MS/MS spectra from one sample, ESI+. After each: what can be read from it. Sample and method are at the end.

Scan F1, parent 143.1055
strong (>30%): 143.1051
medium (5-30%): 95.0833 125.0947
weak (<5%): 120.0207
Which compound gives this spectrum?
Precursor loses H2O to 125.0947. Ion C8H15O2+, likely [M+H]+ of C8H14O2; structure open. (p = 0.81). Retention time: 1.2 min.

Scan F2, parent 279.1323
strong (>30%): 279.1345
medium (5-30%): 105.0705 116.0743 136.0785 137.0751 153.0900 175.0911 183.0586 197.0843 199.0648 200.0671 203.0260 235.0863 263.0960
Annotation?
Best ion formula, uncertain: C14H19N2O4+. A better scan would help confirm this. Retention time: 1.2 min.

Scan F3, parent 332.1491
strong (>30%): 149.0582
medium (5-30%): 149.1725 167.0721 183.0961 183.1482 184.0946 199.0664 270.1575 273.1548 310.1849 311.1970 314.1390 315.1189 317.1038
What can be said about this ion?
Ion formula C18H22NO5+; adduct and structure open. Retention time: 1.2 min.

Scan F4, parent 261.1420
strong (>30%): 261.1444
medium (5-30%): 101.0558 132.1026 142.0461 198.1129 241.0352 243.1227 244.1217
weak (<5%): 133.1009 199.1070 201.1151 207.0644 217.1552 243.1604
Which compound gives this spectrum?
[M+H]+ of C11H20N2O5; a weak lead is gamma-Glutamylleucine, CC(C)CC(NC(=O)CCC(N)C(=O)O)C(=O)O or something close to it. Class: Carboxylic acids and derivatives. A better scan would help confirm this. (p = 0.60). Retention time: 1.2 min.
Candidates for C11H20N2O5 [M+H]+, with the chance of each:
- gamma-Glutamylleucine, CC(C)CC(NC(=O)CCC(N)C(=O)O)C(=O)O (0.60)
- gamma-Glu-Ile, CCC(C)C(NC(=O)CCC(N)C(=O)O)C(=O)O (0.07)
- not listed (0.33)

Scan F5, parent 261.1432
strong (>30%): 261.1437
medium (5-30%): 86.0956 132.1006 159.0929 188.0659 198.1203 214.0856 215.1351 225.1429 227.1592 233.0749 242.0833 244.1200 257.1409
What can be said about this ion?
Precursor loses C5H7NO3 to 132.1006. Ion formula C11H21N2O5+; adduct and structure open. A better scan would help confirm this. Retention time: 1.3 min.

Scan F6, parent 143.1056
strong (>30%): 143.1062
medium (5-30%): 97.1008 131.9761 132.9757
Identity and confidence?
Precursor loses CH2O2 to 97.1008. Ion C8H15O2+, likely [M+H]+ of C8H14O2; structure open. Retention time: 1.3 min.

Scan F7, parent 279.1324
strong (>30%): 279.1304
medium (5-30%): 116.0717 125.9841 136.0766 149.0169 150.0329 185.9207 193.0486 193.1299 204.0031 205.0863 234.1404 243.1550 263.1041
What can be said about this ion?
Precursor loses HCl to 243.1550. Fragments with one fitting formula: 136.0766 C8H10NO+, 116.0717 C5H10NO2+. Commonly read as 136.0766 (tyrosine immonium), though other structures fit. No confident formula. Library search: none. Retention time: 1.3 min.

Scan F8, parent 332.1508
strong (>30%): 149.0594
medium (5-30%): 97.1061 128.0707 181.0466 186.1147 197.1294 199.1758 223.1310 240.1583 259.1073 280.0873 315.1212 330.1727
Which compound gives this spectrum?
Ion formula C18H22NO5+; adduct and structure open. A better scan would help confirm this. (p = 0.94). Retention time: 1.3 min.
Candidates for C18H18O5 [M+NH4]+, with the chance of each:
- Diethylene glycol dibenzoate, O=C(OCCOCCOC(=O)c1ccccc1)c1ccccc1 (0.22)
- not listed (0.78)

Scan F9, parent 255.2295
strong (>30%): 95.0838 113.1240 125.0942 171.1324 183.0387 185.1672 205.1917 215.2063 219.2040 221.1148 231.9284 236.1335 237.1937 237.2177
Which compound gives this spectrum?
Precursor loses H2O to 237.2177. Best ion formula, uncertain: C16H31O2+. A better scan would help confirm this. Some main peaks are unassigned, so the spectrum may be mixed. Retention time: 1.3 min.

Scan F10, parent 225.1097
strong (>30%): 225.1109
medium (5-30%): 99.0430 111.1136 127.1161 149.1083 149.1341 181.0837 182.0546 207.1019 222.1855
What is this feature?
Best ion formula, uncertain: C10H18NaO4+. A better scan would help confirm this. Retention time: 1.3 min.

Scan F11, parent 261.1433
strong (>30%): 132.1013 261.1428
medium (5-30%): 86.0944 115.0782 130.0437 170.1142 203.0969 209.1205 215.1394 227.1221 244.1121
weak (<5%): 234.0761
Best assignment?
Precursor loses CH2O2 to 215.1394, C5H7NO3 to 132.1013. Ion C11H21N2O5+, likely [M+H]+ of C11H20N2O5; structure open. Retention time: 1.4 min.

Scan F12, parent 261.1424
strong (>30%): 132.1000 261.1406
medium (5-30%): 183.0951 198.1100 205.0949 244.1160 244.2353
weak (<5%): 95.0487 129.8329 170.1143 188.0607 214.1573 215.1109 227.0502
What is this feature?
Precursor loses NH3 to 244.1160, C6H6 to 183.0951, C5H7NO3 to 132.1000. No confident formula. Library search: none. Retention time: 1.4 min.

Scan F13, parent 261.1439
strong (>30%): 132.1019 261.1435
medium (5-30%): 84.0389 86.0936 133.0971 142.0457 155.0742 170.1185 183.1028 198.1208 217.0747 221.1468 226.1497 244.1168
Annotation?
Precursor loses NH3 to 244.1168, C5H7NO3 to 132.1019. Ion C11H21N2O5+, likely [M+H]+ of C11H20N2O5; structure open. Class: Carboxylic acids and derivatives. (p = 0.72). Retention time: 1.4 min.
Candidates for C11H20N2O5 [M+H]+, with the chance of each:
- 2-[[(4S)-4-amino-4-carboxybutanoyl]amino]hexanoic acid, CCCCC(NC(=O)CCC(N)C(=O)O)C(=O)O (0.17)
- gamma-Glu-Ile, CCC(C)C(NC(=O)CCC(N)C(=O)O)C(=O)O (0.09)
- gamma-Glutamylleucine, CC(C)CC(NC(=O)CCC(N)C(=O)O)C(=O)O (0.08)
- not listed (0.66)

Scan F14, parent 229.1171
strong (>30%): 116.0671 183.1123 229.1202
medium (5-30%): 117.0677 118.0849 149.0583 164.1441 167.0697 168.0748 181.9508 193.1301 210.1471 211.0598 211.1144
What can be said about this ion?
Precursor loses CH2O2 to 183.1123. Fragments with one fitting formula: 118.0849 C5H12NO2+. No confident formula. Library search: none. Retention time: 1.4 min.

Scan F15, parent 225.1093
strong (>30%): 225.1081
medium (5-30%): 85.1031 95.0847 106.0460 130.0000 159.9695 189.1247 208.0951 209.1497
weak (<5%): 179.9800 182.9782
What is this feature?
Ion formula C10H18NaO4+; adduct and structure open. A better scan would help confirm this. Retention time: 1.5 min.

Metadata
Organism or sample type: Homo sapiens
Mass spectrometer: maXis
Preparation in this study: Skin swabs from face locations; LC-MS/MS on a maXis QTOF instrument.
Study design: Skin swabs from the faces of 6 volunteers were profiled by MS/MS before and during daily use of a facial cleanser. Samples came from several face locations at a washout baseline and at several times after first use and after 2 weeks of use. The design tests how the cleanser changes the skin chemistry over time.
Material: facial skin swab
Treatment: Colgate facial cleanser
Time: day 1, 4 hours after first use
Title: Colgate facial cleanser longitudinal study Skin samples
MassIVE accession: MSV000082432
